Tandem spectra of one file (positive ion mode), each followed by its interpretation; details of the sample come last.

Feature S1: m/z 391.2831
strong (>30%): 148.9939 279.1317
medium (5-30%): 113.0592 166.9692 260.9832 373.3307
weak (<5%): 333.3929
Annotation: Ion formula probably C24H39O4+. Some main peaks are unassigned, so the spectrum may be mixed. Retention time: 2216 s.

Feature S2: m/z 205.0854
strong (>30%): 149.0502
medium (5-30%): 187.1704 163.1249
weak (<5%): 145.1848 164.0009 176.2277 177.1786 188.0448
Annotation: Composition C12H13O3+; not identified further. This scan alone may not settle the call. Some main peaks are unassigned, so the spectrum may be mixed. Retention time: 2321 s.

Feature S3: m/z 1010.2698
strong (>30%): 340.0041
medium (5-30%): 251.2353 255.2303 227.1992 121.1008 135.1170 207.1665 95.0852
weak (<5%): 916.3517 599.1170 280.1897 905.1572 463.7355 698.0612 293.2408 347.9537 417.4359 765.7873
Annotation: By mass alone: 135.1170 C10H15+, 121.1008 C9H13+, 95.0852 C7H11+. Retention time: 2368 s.

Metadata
Source: Homo sapiens
Mass spectrometer: LTQ Orbitrap Velos
Study design: Primary human microvascular endothelial cells were infected with icMERS-CoV or mock-treated, and lipids were profiled over a 0 to 48 h time course. The design compares infected cells with time-matched mock controls to capture the host lipidome response.
Time: 0 h
Treatment: icMERS-CoV infection
Extract: MPLEx chloroform phase (lipids)
Material: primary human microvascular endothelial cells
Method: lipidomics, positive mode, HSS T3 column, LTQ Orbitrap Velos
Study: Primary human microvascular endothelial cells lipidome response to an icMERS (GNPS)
